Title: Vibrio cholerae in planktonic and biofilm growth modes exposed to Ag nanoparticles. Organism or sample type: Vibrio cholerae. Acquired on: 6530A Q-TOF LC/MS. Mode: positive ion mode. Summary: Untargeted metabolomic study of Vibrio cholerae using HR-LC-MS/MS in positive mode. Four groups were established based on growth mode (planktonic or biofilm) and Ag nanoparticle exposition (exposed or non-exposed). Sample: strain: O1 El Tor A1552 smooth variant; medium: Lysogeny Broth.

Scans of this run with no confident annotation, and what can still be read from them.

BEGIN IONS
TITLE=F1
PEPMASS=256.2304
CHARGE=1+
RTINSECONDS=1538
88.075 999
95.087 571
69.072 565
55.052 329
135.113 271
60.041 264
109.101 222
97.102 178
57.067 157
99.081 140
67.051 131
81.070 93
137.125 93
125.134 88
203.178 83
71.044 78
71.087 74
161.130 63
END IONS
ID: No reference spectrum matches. No confident formula.

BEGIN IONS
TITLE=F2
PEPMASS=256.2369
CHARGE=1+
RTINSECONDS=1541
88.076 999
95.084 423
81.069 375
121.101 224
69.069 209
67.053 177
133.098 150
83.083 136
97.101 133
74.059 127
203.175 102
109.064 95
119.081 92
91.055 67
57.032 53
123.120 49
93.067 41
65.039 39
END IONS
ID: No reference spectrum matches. No confident formula. Low-mass fragments fit 97.101 C7H13+, 88.076 C4H10NO+, 74.059 C3H8NO+, 69.069 C5H9+.

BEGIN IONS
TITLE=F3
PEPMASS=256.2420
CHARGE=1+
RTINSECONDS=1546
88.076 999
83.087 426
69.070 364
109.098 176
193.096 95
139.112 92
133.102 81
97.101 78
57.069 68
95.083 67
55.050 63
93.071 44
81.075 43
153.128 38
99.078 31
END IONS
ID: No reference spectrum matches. No confident formula.

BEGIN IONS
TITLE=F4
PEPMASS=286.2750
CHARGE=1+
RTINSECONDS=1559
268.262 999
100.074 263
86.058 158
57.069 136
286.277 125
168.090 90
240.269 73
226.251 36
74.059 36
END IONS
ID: Ion C17H36NO2+, likely [M+H]+ of C17H35NO2; structure open. Confidence 0.88.
Fragment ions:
m/z 57.069 C4H9+
m/z 240.269 C16H34N+ (loss of CH2O2)
m/z 268.262 C17H34NO+ (loss of H2O)

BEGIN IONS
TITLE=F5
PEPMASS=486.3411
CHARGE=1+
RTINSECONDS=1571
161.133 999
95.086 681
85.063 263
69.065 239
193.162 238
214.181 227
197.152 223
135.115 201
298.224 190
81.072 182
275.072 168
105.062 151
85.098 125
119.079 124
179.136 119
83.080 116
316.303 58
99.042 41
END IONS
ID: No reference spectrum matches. No confident formula. Low-mass fragments fit 161.133 C12H17+, 95.086 C7H11+.

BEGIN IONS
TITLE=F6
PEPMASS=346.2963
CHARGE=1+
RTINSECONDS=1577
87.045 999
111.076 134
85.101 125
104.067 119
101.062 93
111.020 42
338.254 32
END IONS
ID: Ion formula probably C19H40NO4+. Confidence 0.68.
Fragment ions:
m/z 85.101 C6H13+
m/z 87.045 C4H7O2+
Structure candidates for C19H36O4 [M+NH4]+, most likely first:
5-oxo-5-tetradecoxypentanoic acid, CCCCCCCCCCCCCCOC(=O)CCCC(=O)O: 0.14
other: 0.86

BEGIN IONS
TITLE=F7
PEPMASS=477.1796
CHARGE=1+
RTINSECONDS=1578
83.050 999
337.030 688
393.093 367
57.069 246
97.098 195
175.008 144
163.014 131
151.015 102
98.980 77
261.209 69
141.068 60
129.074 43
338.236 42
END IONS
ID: Ion formula probably C21H35O8P2+. This scan alone may not settle the call. Confidence 0.73.
Fragment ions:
m/z 57.069 C4H9+
m/z 83.050 C5H7O+
m/z 141.068 C4H14O3P+
m/z 151.015 C4H8O4P+
Structure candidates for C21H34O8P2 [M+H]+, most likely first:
CCOP1(=O)OCC2(CO1)COP(=O)(Oc1ccc(C(C)(C)C)cc1C(C)(C)C)OC2 (in silico): 0.07
CCOP1(=O)OCC2(CO1)COP(=O)(Oc1c(C(C)(C)C)cccc1C(C)(C)C)OC2 (in silico): 0.03
other: 0.90

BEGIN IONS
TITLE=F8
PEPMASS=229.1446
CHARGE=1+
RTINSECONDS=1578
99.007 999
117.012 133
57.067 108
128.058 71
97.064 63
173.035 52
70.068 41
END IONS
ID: Ion C12H21O4+, likely [M+H]+ of C12H20O4; structure open. This scan alone may not settle the call. Confidence 0.86.
Fragment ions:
m/z 97.064 C6H9O+
m/z 99.007 C4H3O3+
Structure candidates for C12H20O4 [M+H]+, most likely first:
Dibutyl maleate, CCCCOC(=O)C=CC(=O)OCCCC: 0.28
other: 0.72

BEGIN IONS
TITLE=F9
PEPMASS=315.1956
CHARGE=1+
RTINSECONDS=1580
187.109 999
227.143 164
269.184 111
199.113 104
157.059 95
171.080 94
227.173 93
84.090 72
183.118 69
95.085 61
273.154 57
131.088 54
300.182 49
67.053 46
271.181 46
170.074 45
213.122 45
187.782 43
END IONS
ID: Ion formula C20H27O3+; adduct and structure open. This scan alone may not settle the call. Much of the strong signal is not assigned to this ion.

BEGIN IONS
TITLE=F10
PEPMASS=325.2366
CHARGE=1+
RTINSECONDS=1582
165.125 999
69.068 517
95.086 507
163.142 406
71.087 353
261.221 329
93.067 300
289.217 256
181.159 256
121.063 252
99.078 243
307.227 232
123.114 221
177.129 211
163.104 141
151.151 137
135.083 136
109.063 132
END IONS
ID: Ion formula probably C19H33O4+. Much of the strong signal is not assigned to this ion.

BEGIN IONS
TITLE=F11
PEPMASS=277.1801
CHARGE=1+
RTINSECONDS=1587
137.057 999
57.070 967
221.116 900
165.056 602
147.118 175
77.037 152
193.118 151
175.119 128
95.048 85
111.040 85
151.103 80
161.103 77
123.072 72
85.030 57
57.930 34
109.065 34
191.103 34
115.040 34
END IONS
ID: Ion C17H25O3+, likely [M+H]+ of C17H24O3; structure open. Confidence 0.92.
Fragment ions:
m/z 57.070 C4H9+
m/z 77.037 C6H5+
m/z 95.048 C6H7O+
m/z 147.118 C11H15+
m/z 165.056 C9H9O3+
m/z 221.116 C13H17O3+ (loss of C4H8)
Structure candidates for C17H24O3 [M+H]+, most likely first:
1-(3,5-ditert-butyl-4-hydroxyphenyl)propane-1,2-dione, CC(=O)C(=O)c1cc(C(C)(C)C)c(O)c(C(C)(C)C)c1: 0.09
CC(C)(C)C1=CC(=CC(=O)CO)C=C(C(C)(C)C)C1=O: 0.03
other: 0.88

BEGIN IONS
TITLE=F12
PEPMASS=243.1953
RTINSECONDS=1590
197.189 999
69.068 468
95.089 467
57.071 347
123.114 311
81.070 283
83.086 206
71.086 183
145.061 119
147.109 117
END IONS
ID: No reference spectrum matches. No confident formula. Precursor loses CH2O2 to 197.189. Low-mass fragments fit 83.086 C6H11+, 81.070 C6H9+, 71.086 C5H11+.

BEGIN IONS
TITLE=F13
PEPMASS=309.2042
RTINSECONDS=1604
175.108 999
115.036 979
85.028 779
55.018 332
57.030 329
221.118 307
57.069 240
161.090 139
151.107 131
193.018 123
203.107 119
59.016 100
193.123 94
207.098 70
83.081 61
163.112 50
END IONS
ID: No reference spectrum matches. No confident formula. Low-mass fragments fit 85.028 C4H5O2+, 55.018 C3H3O+.

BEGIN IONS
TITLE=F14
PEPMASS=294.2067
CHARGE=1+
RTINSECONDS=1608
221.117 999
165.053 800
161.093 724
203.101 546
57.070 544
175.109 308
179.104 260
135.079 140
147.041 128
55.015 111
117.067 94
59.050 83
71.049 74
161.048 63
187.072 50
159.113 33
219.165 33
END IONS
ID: Ion formula probably C17H28NO3+. Another ion of the same compound would help confirm this. Much of the strong signal is not assigned to this ion.

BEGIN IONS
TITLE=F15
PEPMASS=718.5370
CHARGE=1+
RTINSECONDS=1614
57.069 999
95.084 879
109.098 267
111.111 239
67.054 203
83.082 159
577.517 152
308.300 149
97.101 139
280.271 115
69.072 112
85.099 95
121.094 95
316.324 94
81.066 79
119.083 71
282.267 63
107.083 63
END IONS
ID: Ion formula C39H77NO8P+; adduct and structure open. Much of the strong signal is not assigned to this ion.

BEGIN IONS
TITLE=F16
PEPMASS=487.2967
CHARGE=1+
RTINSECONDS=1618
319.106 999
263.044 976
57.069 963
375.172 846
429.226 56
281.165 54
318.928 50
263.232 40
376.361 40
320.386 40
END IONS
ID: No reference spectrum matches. Ranked ion formulas (unconfirmed): C31H39N2O3+ 0.30. Low-mass fragments fit 57.069 C4H9+.

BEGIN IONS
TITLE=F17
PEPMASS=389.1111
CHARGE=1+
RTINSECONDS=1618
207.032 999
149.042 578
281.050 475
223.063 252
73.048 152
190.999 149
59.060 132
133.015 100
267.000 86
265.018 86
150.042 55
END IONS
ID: Likely siloxane background ion. Confidence 0.95.

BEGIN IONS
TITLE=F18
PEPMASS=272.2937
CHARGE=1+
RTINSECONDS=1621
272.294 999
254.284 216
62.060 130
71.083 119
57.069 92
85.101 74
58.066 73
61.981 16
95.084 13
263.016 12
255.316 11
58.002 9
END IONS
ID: Ion C17H38NO+, likely [M+H]+ of C17H37NO; structure open. This scan alone may not settle the call. Confidence 0.90.
Fragment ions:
m/z 57.069 C4H9+
m/z 58.066 C3H8N+
m/z 62.060 C2H8NO+
m/z 85.101 C6H13+
m/z 254.284 C17H36N+ (loss of H2O)
m/z 272.294 C17H38NO+ precursor
Structure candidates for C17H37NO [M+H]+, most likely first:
CCCCCCCCCCCCCC(C)NCCO (in silico): 0.11
2-pentadecoxyethanamine, CCCCCCCCCCCCCCCOCCN: 0.09
other: 0.80

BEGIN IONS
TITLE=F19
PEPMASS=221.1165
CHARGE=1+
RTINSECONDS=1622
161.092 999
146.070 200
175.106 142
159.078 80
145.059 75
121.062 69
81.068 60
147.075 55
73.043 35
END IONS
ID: Ion formula probably C13H17O3+. This scan alone may not settle the call. Much of the strong signal is not assigned to this ion.

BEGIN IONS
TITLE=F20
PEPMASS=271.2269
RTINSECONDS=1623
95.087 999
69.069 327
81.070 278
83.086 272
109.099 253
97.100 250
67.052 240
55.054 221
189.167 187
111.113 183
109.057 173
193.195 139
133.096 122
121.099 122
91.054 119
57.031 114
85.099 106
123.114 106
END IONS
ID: Ion formula probably C16H31O3+. This scan alone may not settle the call. Confidence 0.75.
Fragment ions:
m/z 55.054 C4H7+
m/z 69.069 C5H9+
m/z 81.070 C6H9+
m/z 83.086 C6H11+
m/z 91.054 C7H7+
m/z 95.087 C7H11+
m/z 193.195 C14H25+ (loss of C2H6O3)

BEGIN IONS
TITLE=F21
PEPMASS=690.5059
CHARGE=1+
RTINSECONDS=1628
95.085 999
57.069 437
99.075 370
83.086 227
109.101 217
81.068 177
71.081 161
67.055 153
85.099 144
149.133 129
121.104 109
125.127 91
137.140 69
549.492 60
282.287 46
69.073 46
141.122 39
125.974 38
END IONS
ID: Ion formula probably C37H73NO8P+. Class: Glycerophospholipids. Confidence 0.79.
Fragment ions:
m/z 57.069 C4H9+
m/z 67.055 C5H7+
m/z 83.086 C6H11+
m/z 95.085 C7H11+
m/z 109.101 C8H13+
m/z 149.133 C11H17+

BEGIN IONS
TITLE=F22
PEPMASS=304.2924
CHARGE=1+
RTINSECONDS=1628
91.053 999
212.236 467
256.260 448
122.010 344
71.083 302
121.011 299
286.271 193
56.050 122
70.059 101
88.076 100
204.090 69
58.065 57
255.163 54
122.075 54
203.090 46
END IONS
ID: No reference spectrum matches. No confident formula. Low-mass fragments fit 88.076 C4H10NO+, 58.065 C3H8N+, 56.050 C3H6N+.

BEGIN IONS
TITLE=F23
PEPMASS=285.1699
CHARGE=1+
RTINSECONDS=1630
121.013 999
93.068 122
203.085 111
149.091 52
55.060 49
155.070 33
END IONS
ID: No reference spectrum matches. Ranked ion formulas (unconfirmed): C15H25O5+ 0.24.

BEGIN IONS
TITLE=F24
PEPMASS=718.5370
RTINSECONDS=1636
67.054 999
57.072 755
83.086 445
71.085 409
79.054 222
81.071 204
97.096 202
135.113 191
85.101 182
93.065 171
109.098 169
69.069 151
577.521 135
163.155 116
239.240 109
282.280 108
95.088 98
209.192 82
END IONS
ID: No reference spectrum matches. No confident formula. Low-mass fragments fit 163.155 C6H19N4O+, 85.101 C6H13+, 83.086 C6H11+, 79.054 C6H7+, 71.085 C5H11+, 69.069 C5H9+.

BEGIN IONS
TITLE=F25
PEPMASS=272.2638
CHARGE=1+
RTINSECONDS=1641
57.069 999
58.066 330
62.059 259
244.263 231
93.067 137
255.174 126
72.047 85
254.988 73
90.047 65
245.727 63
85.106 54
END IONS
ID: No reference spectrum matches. No confident formula. Low-mass fragments fit 62.059 C2H8NO+, 58.066 C3H8N+, 57.069 C4H9+.
